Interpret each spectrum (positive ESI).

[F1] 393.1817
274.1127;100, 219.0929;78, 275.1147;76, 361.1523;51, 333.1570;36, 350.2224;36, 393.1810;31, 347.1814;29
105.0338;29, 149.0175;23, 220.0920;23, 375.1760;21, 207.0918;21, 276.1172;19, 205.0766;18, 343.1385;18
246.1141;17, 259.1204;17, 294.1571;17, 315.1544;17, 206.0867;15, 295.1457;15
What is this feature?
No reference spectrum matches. No formula scored well. Losses from the precursor: H2O to 375.1760. RT 6.0 min.

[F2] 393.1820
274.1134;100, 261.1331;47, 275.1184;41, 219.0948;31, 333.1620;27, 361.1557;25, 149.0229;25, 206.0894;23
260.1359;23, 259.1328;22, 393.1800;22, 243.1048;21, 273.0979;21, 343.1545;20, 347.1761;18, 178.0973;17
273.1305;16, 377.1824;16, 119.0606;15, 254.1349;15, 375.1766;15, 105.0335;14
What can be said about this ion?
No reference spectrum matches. Formula candidates: C20H29N2O4S+ (score 0.49, explains 92%). Losses from the precursor: CH4O to 361.1557, CH2O2 to 347.1761, C2H4O2 to 333.1620. RT 6.0 min.

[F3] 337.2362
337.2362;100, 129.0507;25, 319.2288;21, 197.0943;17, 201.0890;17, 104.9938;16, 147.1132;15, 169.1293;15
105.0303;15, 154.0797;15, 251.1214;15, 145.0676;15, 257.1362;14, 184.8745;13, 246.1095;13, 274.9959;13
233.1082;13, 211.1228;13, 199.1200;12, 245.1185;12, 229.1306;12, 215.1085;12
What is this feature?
Tentative composition C20H33O4+. Much of the strong signal is not assigned to this ion. RT 6.3 min.

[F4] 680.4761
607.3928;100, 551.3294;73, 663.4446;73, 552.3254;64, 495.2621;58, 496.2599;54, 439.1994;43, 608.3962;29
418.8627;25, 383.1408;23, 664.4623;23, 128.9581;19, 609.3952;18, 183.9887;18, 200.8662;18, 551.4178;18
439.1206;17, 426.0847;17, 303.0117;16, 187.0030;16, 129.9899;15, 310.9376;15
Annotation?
Tentative composition C42H67NO4P+. RT 7.1 min.

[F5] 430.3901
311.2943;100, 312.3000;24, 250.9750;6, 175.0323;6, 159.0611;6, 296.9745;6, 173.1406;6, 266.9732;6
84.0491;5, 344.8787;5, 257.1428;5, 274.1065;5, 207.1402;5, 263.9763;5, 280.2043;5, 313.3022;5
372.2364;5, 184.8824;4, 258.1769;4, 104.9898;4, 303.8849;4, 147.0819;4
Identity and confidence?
Tentative composition C25H52NO4+. This scan alone may not settle the call. Confidence 0.80. RT 7.4 min.
Fragment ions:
  147.0819 C10H11O+
  207.1402 C13H19O2+
  311.2943 C20H39O2+

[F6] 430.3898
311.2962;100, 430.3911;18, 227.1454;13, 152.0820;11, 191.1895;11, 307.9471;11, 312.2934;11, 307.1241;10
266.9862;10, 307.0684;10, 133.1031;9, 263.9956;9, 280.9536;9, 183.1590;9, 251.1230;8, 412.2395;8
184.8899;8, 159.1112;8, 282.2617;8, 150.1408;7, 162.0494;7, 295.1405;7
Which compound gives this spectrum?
Tentative composition C25H52NO4+. This scan alone may not settle the call. Confidence 0.79. RT 7.4 min.
Fragment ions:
  311.2962 C20H39O2+
  312.2934 C19H38NO2+
  430.3911 precursor

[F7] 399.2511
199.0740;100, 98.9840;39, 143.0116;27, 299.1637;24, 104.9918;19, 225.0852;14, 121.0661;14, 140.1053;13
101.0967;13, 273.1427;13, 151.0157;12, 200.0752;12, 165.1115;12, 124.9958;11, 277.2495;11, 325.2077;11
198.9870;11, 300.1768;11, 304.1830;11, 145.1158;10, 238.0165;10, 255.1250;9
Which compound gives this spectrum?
Tentatively Tri(butoxyethyl)phosphate, CCCCOCCOP(=O)(OCCOCCCC)OCCOCCCC (C18H39O7P, [M+H]+). Confidence 0.57. RT 7.5 min.
Chance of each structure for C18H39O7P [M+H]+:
  63% Tri(butoxyethyl)phosphate, CCCCOCCOP(=O)(OCCOCCCC)OCCOCCCC
  18% tris[1-(2-methylpropoxy)ethyl] phosphate, CC(C)COC(C)OP(=O)(OC(C)OCC(C)C)OC(C)OCC(C)C
  19% not listed
Fragment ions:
  98.9840 H4O4P+
  101.0967 C6H13O+
  121.0661 C8H9O+
  151.0157 C4H8O4P+
  165.1115 C7H17O4+
  299.1637 C12H28O6P+

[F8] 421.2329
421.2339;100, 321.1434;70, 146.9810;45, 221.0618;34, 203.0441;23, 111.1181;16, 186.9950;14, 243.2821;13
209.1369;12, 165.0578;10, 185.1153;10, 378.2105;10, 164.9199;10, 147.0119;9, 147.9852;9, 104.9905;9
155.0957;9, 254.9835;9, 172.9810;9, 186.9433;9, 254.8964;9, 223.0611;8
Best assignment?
Tri(butoxyethyl)phosphate, CCCCOCCOP(=O)(OCCOCCCC)OCCOCCCC; C18H39O7P, [M+Na]+. No standard was run. RT 7.5 min.

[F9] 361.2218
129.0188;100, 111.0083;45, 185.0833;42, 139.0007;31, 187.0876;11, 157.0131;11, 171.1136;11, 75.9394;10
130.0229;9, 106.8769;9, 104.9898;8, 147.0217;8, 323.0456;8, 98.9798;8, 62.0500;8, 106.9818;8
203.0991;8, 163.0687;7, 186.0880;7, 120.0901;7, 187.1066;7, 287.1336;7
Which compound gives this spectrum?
Tentatively Tributyl citrate, CCCCOC(=O)CC(O)(CC(=O)OCCCC)C(=O)OCCCC (C18H32O7, [M+H]+). Confidence 0.57. RT 7.7 min.
Chance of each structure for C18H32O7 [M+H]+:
  57% Tributyl citrate, CCCCOC(=O)CC(O)(CC(=O)OCCCC)C(=O)OCCCC
  15% CCCCOC(=O)CC(O)(CC(=O)OCC(C)C)C(=O)OCCCC
  11% tris(2-methylpropyl) 2-hydroxypropane-1,2,3-tricarboxylate, CC(C)COC(=O)CC(O)(CC(=O)OCC(C)C)C(=O)OCC(C)C
  6% CCCCOC(=O)CC(O)(CC(=O)OCC(C)C)C(=O)OCC(C)C
  11% not listed
Fragment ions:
  111.0083 C5H3O3+
  129.0188 C5H5O4+
  157.0131 C6H5O5+

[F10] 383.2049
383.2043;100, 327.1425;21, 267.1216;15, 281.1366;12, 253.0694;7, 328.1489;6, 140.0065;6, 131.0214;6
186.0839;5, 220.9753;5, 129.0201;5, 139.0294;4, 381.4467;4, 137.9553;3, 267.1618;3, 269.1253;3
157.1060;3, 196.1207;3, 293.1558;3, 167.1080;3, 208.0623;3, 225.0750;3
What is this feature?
Tentatively Tributyl citrate, CCCCOC(=O)CC(O)(CC(=O)OCCCC)C(=O)OCCCC (C18H32O7, [M+Na]+). Confidence 0.61. RT 7.7 min.
Chance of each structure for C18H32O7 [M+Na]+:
  61% Tributyl citrate, CCCCOC(=O)CC(O)(CC(=O)OCCCC)C(=O)OCCCC
  39% not listed
Fragment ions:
  129.0201 C5H5O4+
  167.1080 C10H15O2+
  225.0750 C9H14NaO5+
  253.0694 C10H14NaO6+
  267.1216 C12H20NaO5+
  267.1618 C15H23O4+
  327.1425 C14H24NaO7+
  383.2043 precursor

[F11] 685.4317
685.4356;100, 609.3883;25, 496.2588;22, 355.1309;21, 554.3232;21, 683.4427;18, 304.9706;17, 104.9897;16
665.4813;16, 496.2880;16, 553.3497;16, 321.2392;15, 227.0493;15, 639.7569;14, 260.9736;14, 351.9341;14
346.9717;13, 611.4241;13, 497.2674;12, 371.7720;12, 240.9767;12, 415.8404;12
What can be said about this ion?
Tentative composition C42H63NaO4P+. This ion alone may not settle the call. RT 7.8 min.

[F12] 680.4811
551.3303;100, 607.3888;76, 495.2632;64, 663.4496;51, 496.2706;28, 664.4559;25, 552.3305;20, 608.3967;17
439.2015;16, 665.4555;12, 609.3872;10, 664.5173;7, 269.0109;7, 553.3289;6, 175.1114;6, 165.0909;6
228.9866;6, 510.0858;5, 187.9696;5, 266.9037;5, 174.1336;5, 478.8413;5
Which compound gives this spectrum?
Tentative composition C42H67NO4P+. Confidence 0.86. RT 7.8 min.
Fragment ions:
  175.1114 C12H15O+
  439.2015 C26H32O4P+
  495.2632 C30H40O4P+
  551.3303 C34H48O4P+
  607.3888 C38H56O4P+
  663.4496 C42H64O4P+

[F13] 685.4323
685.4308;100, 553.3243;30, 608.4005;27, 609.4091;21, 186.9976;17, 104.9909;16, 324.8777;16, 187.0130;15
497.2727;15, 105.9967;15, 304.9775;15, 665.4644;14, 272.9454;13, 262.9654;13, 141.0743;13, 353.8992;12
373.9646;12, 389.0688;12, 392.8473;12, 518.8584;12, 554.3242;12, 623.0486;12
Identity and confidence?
Tentative composition C42H63NaO4P+. This ion alone may not settle the call. Much of the strong signal is not assigned to this ion. RT 7.8 min.

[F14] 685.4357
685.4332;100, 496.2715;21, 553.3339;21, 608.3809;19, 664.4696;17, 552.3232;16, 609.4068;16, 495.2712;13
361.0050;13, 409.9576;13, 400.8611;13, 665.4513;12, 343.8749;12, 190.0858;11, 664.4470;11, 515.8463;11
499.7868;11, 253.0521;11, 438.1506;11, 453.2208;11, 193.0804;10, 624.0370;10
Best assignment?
Tentative composition C42H63NaO4P+. This ion alone may not settle the call. RT 7.9 min.

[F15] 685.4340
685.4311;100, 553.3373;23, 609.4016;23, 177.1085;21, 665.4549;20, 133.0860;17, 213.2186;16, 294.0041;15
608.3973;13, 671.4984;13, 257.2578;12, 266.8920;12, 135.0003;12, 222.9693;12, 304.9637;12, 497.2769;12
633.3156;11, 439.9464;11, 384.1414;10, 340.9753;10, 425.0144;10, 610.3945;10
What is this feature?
Tentative composition C42H63NaO4P+. This ion alone may not settle the call. RT 7.9 min.

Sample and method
MS platform: impact
Material: sea surface water
Extract: carbon solid-phase filter
Method: injection 20 uL
Data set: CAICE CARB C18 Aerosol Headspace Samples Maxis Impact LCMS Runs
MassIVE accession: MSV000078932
